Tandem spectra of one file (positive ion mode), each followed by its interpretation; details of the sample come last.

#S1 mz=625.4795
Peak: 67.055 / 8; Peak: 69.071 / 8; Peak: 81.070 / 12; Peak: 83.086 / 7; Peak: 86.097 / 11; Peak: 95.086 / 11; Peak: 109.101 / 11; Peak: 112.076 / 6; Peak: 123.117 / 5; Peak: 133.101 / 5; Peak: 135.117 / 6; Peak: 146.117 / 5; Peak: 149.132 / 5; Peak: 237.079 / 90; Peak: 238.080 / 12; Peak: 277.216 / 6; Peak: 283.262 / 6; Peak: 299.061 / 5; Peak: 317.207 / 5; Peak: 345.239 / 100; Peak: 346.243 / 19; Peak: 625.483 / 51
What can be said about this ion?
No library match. No formula scored well. Fragments with one fitting formula: 149.132 C11H17+, 133.101 C10H13+, 123.117 C9H15+, 112.076 C6H10NO+, 109.101 C8H13+, 95.086 C7H11+, 86.097 C5H12N+, 81.070 C6H9+. RT 9.0 min.

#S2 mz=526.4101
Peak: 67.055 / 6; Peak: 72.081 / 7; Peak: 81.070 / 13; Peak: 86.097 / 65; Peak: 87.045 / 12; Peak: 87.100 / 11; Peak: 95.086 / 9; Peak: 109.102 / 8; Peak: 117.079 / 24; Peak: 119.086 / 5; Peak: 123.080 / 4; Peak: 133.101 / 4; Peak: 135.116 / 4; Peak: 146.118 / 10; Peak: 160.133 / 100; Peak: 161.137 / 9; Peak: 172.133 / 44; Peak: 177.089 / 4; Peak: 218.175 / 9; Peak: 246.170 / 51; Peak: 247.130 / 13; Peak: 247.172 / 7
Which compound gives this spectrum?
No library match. Tentative formulas, best first: C30H56NO6+, score 0.82. If C30H56NO6+: assigned ions: 246.170 C12H24NO4+, 218.175 C11H24NO3+, 172.133 C9H18NO2+, 160.133 C8H18NO2+, 123.080 C8H11O+, 109.102 C8H13+, 95.086 C7H11+, 87.045 C4H7O2+, 81.070 C6H9+, 67.055 C5H7+. RT 8.9 min.

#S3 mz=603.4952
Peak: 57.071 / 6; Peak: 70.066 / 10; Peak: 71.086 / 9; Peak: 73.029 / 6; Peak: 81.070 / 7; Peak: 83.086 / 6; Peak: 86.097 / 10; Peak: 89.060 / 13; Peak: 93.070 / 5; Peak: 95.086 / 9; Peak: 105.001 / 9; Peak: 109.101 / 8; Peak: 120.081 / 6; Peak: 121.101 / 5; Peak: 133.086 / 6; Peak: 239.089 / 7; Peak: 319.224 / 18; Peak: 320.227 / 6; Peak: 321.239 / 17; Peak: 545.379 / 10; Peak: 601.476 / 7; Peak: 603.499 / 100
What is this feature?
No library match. No formula scored well. Fragments with one fitting formula: 133.086 C6H13O3+, 120.081 C8H10N+, 109.101 C8H13+, 95.086 C7H11+, 93.070 C7H9+, 89.060 C4H9O2+, 86.097 C5H12N+, 83.086 C6H11+, 81.070 C6H9+, 73.029 C3H5O2+. RT 8.4 min.

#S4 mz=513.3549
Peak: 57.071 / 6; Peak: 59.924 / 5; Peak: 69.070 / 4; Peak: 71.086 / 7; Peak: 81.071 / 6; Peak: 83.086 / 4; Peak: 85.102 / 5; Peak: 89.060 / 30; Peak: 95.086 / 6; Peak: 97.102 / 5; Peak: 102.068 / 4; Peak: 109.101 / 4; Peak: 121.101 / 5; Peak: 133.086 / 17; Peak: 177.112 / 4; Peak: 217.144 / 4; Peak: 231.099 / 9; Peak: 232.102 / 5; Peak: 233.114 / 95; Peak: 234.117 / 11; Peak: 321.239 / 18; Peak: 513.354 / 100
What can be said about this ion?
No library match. No formula scored well. Fragments with one fitting formula: 133.086 C6H13O3+, 95.086 C7H11+, 89.060 C4H9O2+, 85.102 C6H13+. RT 8.5 min.

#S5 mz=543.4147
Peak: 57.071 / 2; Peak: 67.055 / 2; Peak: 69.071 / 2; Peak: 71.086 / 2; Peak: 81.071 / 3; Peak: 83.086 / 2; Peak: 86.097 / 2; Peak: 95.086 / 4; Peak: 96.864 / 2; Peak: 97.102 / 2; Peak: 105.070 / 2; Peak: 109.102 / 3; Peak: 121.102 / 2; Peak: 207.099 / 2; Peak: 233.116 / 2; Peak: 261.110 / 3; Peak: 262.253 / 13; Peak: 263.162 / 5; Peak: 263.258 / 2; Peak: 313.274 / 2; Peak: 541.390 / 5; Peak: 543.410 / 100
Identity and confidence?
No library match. No formula scored well. Fragments with one fitting formula: 109.102 C8H13+, 105.070 C8H9+, 97.102 C7H13+, 95.086 C7H11+, 86.097 C5H12N+, 83.086 C6H11+. RT 8.5 min.

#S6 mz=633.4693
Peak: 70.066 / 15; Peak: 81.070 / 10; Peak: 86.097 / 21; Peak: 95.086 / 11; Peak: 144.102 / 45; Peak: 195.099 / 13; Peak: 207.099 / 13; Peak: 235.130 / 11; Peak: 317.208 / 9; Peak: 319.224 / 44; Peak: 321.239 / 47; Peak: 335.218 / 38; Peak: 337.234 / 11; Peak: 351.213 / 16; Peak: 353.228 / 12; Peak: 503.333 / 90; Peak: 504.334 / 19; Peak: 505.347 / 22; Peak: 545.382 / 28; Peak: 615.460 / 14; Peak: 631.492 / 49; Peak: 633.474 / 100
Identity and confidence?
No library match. No formula scored well. Precursor loses H2O to 615.460. Fragments with one fitting formula: 144.102 C7H14NO2+, 95.086 C7H11+, 86.097 C5H12N+, 81.070 C6H9+. RT 8.5 min.

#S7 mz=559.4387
Peak: 57.071 / 30 = C4H9+; Peak: 67.055 / 17 = C5H7+; Peak: 69.071 / 14 = C5H9+; Peak: 71.086 / 33 = C5H11+; Peak: 73.029 / 25 = C3H5O2+; Peak: 81.070 / 24 = C6H9+; Peak: 83.086 / 12 = C6H11+; Peak: 85.102 / 21 = C6H13+; Peak: 89.060 / 9; Peak: 93.070 / 6 = C7H9+; Peak: 95.086 / 26 = C7H11+; Peak: 97.102 / 12 = C7H13+; Peak: 105.001 / 100 = C3H5O2S+; Peak: 107.086 / 6 = C8H11+; Peak: 109.101 / 11 = C8H13+; Peak: 111.117 / 6 = C8H15+; Peak: 123.011 / 6 = C3H7O3S+; Peak: 123.117 / 7 = C9H15+; Peak: 135.117 / 5; Peak: 262.252 / 14; Peak: 279.112 / 7; Peak: 279.156 / 11
Identity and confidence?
Best ion formula, uncertain: C32H63O5S+. Class: Carboxylic acids and derivatives. This scan alone may not settle the call. Confidence 0.89. RT 8.5 min.

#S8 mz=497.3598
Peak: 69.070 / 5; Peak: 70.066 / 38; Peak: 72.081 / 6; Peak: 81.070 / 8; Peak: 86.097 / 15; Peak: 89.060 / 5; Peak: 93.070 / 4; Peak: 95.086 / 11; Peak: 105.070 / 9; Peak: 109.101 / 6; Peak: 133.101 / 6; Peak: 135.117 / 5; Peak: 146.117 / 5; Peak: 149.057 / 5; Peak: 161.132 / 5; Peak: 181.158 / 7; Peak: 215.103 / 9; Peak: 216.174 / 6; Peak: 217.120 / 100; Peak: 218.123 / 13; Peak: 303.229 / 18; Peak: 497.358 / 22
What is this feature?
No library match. No formula scored well. Fragments with one fitting formula: 133.101 C10H13+, 109.101 C8H13+, 105.070 C8H9+, 86.097 C5H12N+, 81.070 C6H9+, 72.081 C4H10N+, 69.070 C5H9+. RT 9.0 min.

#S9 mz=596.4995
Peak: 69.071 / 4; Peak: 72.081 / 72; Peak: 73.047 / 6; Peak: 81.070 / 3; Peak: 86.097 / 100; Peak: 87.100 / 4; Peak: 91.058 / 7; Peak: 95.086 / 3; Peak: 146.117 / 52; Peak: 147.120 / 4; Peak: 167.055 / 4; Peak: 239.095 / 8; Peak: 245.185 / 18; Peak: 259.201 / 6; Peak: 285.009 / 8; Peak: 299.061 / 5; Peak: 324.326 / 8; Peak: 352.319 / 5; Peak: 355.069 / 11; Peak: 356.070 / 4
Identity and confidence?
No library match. No formula scored well. Fragments with one fitting formula: 146.117 C7H16NO2+, 86.097 C5H12N+. RT 8.7 min.

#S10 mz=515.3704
Peak: 57.071 / 2 = C4H9+; Peak: 67.055 / 2 = C5H7+; Peak: 69.070 / 3 = C5H9+; Peak: 71.086 / 2 = C5H11+; Peak: 81.071 / 4 = C6H9+; Peak: 83.086 / 3 = C6H11+; Peak: 86.097 / 4; Peak: 93.070 / 3 = C7H9+; Peak: 95.086 / 5 = C7H11+; Peak: 107.086 / 3 = C8H11+; Peak: 109.102 / 4 = C8H13+; Peak: 121.101 / 3; Peak: 123.117 / 6 = C9H15+; Peak: 135.117 / 3; Peak: 149.133 / 2 = C11H17+; Peak: 231.099 / 12 = C12H16NaO3+; Peak: 232.102 / 6; Peak: 233.114 / 43 = C12H18NaO3+; Peak: 234.117 / 4; Peak: 235.131 / 5 = C12H20NaO3+; Peak: 240.159 / 3; Peak: 515.369 / 100 = C30H52NaO5+ precursor
Annotation?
Likely formula C30H52O5 ([M+Na]+, ion C30H52NaO5+). This scan alone may not settle the call. Confidence 0.82. RT 9.0 min.

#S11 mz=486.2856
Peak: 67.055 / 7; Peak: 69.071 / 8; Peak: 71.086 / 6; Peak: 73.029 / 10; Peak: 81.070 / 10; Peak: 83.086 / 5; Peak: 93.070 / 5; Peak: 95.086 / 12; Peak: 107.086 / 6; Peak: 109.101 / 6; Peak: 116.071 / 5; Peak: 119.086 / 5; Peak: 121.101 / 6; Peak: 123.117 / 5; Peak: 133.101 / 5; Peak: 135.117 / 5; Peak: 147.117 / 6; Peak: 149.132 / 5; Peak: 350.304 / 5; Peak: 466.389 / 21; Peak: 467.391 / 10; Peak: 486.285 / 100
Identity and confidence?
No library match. No formula scored well. Fragments with one fitting formula: 149.132 C11H17+, 147.117 C11H15+, 133.101 C10H13+, 123.117 C9H15+, 119.086 C9H11+, 116.071 C5H10NO2+, 109.101 C8H13+, 107.086 C8H11+, 95.086 C7H11+, 93.070 C7H9+, 83.086 C6H11+, 81.070 C6H9+. RT 8.5 min.

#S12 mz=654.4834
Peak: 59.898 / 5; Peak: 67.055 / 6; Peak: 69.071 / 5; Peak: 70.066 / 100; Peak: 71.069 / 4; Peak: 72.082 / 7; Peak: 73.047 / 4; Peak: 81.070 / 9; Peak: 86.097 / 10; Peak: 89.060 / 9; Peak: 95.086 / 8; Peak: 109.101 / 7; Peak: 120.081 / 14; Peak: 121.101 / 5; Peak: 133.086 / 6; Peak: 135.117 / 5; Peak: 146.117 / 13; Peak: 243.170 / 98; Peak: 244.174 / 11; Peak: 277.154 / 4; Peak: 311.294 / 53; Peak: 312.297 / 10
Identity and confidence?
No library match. No formula scored well. Fragments with one fitting formula: 133.086 C6H13O3+, 120.081 C8H10N+, 109.101 C8H13+, 95.086 C7H11+, 89.060 C4H9O2+, 86.097 C5H12N+, 81.070 C6H9+. RT 8.8 min.

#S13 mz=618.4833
Peak: 70.066 / 100 = C4H8N+; Peak: 71.069 / 4; Peak: 72.081 / 5 = C4H10N+; Peak: 86.097 / 9 = C5H12N+; Peak: 146.117 / 7 = C7H16NO2+; Peak: 243.170 / 50 = C12H23N2O3+; Peak: 244.174 / 6; Peak: 319.223 / 4; Peak: 332.294 / 13; Peak: 360.289 / 6; Peak: 599.465 / 9; Peak: 600.468 / 4; Peak: 618.480 / 7 = C36H64N3O5+ precursor
What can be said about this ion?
Best ion formula, uncertain: C36H64N3O5+. Confidence 0.80. RT 8.5 min.

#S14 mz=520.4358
Peak: 67.055 / 13 = C5H7+; Peak: 69.071 / 13 = C5H9+; Peak: 70.066 / 100 = C4H8N+; Peak: 72.082 / 10 = C4H10N+; Peak: 79.055 / 12 = C6H7+; Peak: 81.070 / 27 = C6H9+; Peak: 86.097 / 43 = C5H12N+; Peak: 91.055 / 16 = C7H7+; Peak: 93.070 / 10 = C7H9+; Peak: 95.086 / 24 = C7H11+; Peak: 105.070 / 19 = C8H9+; Peak: 107.086 / 10 = C8H11+; Peak: 109.101 / 12 = C8H13+; Peak: 119.086 / 23 = C9H11+; Peak: 121.101 / 10; Peak: 133.101 / 28 = C10H13+; Peak: 146.117 / 14 = C7H16NO2+; Peak: 160.133 / 12 = C8H18NO2+; Peak: 161.132 / 43 = C12H17+; Peak: 187.147 / 10 = C14H19+; Peak: 211.094 / 21; Peak: 239.125 / 20
Best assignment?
Best ion formula, uncertain: C32H58NO4+. This spectrum alone may not be enough to confirm it. Confidence 0.60. RT 8.5 min.

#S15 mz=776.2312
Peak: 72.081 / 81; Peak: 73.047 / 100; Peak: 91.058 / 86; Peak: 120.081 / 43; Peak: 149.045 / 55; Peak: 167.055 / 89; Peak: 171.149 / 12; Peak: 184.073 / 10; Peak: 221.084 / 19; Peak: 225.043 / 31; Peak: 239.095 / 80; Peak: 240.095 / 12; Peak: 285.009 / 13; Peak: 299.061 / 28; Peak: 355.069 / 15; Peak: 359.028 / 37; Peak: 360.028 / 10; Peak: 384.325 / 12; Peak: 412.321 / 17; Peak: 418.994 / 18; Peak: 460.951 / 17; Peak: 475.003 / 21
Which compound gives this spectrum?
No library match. No formula scored well. Fragments with one fitting formula: 149.045 C5H9O5+, 120.081 C8H10N+. RT 8.5 min.

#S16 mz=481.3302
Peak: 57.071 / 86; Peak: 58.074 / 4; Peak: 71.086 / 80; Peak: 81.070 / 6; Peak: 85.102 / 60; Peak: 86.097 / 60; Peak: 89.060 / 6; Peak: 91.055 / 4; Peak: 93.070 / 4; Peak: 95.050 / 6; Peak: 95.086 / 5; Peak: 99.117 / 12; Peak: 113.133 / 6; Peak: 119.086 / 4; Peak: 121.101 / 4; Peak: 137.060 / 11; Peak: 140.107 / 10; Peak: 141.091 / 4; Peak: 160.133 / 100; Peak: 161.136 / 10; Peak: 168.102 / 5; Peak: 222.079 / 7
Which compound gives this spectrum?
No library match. No formula scored well. Fragments with one fitting formula: 160.133 C8H18NO2+, 140.107 C8H14NO+, 113.133 C8H17+, 99.117 C7H15+, 95.086 C7H11+, 95.050 C6H7O+, 89.060 C4H9O2+, 86.097 C5H12N+, 85.102 C6H13+, 81.070 C6H9+. RT 8.5 min.

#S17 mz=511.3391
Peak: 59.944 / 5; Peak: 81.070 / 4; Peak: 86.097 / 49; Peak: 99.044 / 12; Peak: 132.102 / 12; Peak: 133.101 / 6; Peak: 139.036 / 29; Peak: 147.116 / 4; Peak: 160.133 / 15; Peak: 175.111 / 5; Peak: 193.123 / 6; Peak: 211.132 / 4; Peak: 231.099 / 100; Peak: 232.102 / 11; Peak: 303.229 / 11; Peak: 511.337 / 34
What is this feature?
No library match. No formula scored well. Fragments with one fitting formula: 132.102 C6H14NO2+, 99.044 C5H7O2+, 86.097 C5H12N+. RT 8.9 min.

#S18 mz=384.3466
Peak: 55.055 / 3; Peak: 57.071 / 5 = C4H9+; Peak: 69.071 / 3; Peak: 70.066 / 17 = C4H8N+; Peak: 71.086 / 7 = C5H11+; Peak: 72.081 / 100 = C4H10N+; Peak: 73.085 / 3; Peak: 81.071 / 3; Peak: 83.086 / 4 = C6H11+; Peak: 85.065 / 3; Peak: 85.102 / 5 = C6H13+; Peak: 86.097 / 42 = C5H12N+; Peak: 95.086 / 6 = C7H11+; Peak: 109.101 / 5 = C8H13+; Peak: 113.060 / 20 = C6H9O2+; Peak: 128.107 / 11 = C7H14NO+; Peak: 144.102 / 12 = C7H14NO2+; Peak: 146.117 / 98 = C7H16NO2+; Peak: 147.121 / 6; Peak: 239.236 / 5
What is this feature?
[M+H]+ of C23H45NO3; a weak lead is 2-(octadecanoylamino)pentanoic acid, CCCCCCCCCCCCCCCCCC(=O)NC(CCC)C(=O)O or something close to it. Confidence 0.51. RT 8.7 min.
Candidates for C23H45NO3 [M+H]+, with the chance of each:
  2-(octadecanoylamino)pentanoic acid, CCCCCCCCCCCCCCCCCC(=O)NC(CCC)C(=O)O, p=0.26
  2-(heptadecanoylamino)-4-methylpentanoic acid, CCCCCCCCCCCCCCCCC(=O)NC(CC(C)C)C(=O)O (in silico), p=0.08
  none of these, p=0.66

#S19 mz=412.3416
Peak: 57.071 / 7 = C4H9+; Peak: 67.055 / 8 = C5H7+; Peak: 69.071 / 11 = C5H9+; Peak: 71.050 / 8 = C4H7O+; Peak: 72.081 / 82 = C4H10N+; Peak: 73.085 / 7; Peak: 81.070 / 11 = C6H9+; Peak: 83.086 / 12 = C6H11+; Peak: 85.065 / 18 = C5H9O+; Peak: 86.097 / 24 = C5H12N+; Peak: 95.086 / 11 = C7H11+; Peak: 97.102 / 9 = C7H13+; Peak: 109.101 / 7 = C8H13+; Peak: 113.060 / 100 = C6H9O2+; Peak: 114.063 / 8; Peak: 121.101 / 10; Peak: 135.117 / 9; Peak: 146.117 / 56 = C7H16NO2+; Peak: 147.121 / 10; Peak: 247.241 / 6; Peak: 265.250 / 9; Peak: 395.314 / 16
Identity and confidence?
Best ion formula, uncertain: C24H46NO4+. Confidence 0.87. RT 8.8 min.

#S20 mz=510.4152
Peak: 81.070 / 11 = C6H9+; Peak: 85.065 / 8 = C5H9O+; Peak: 86.097 / 31; Peak: 95.086 / 11 = C7H11+; Peak: 99.044 / 35 = C5H7O2+; Peak: 101.060 / 12 = C5H9O2+; Peak: 113.060 / 12 = C6H9O2+; Peak: 129.055 / 9 = C6H9O3+; Peak: 132.102 / 15; Peak: 133.101 / 18 = C10H13+; Peak: 135.117 / 15; Peak: 139.036 / 27; Peak: 147.117 / 18 = C11H15+; Peak: 153.127 / 9 = C10H17O+; Peak: 160.133 / 10 = C8H18NO2+; Peak: 175.111 / 20 = C12H15O+; Peak: 177.127 / 7 = C12H17O+; Peak: 193.122 / 30 = C12H17O2+; Peak: 195.138 / 11 = C12H19O2+; Peak: 211.133 / 15 = C12H19O3+; Peak: 231.099 / 100; Peak: 303.229 / 10
What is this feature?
Ion formula C30H56NO5+; adduct and structure open. This scan alone may not settle the call. Confidence 0.95. RT 8.9 min.

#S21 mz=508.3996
Peak: 81.070 / 33 = C6H9+; Peak: 83.086 / 24 = C6H11+; Peak: 85.065 / 24 = C5H9O+; Peak: 86.097 / 21; Peak: 95.086 / 47 = C7H11+; Peak: 99.044 / 94 = C5H7O2+; Peak: 101.060 / 36 = C5H9O2+; Peak: 105.070 / 26 = C8H9+; Peak: 107.086 / 18 = C8H11+; Peak: 109.101 / 19 = C8H13+; Peak: 113.060 / 43 = C6H9O2+; Peak: 129.055 / 27 = C6H9O3+; Peak: 133.101 / 76 = C10H13+; Peak: 135.117 / 18; Peak: 147.117 / 49 = C11H15+; Peak: 151.111 / 22 = C10H15O+; Peak: 165.127 / 20 = C11H17O+; Peak: 175.112 / 78 = C12H15O+; Peak: 193.122 / 100 = C12H17O2+; Peak: 194.126 / 17; Peak: 211.132 / 47 = C12H19O3+; Peak: 427.338 / 18
Best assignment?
Best ion formula, uncertain: C30H54NO5+. Confidence 0.69. RT 8.5 min.

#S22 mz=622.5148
Peak: 55.055 / 3; Peak: 69.071 / 3; Peak: 72.081 / 75 = C4H10N+; Peak: 73.085 / 3; Peak: 81.070 / 4; Peak: 86.097 / 100 = C5H12N+; Peak: 87.100 / 4; Peak: 95.086 / 4; Peak: 109.101 / 3; Peak: 146.117 / 53 = C7H16NO2+; Peak: 245.186 / 20 = C12H25N2O3+; Peak: 259.202 / 6 = C13H27N2O3+; Peak: 350.341 / 8; Peak: 378.336 / 4
Annotation?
Best ion formula, uncertain: C36H68N3O5+. Confidence 0.74. RT 8.8 min.

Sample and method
Listed for the study as a whole: Alternaria sp. CIGOM4, Penicillium echinulatum CONTIG4, Biatriospora sp. CIGOM2, Penicillium sp. CIGOM10
Instrument: Q Exactive Plus
Material: fungal solid rice culture extract
Extract: methanol-chloroform 1:1, defatted with hexane
Project: SELECTED DEEP SEA SEDIMENT FUNGI CIGOM 20211012
Accession: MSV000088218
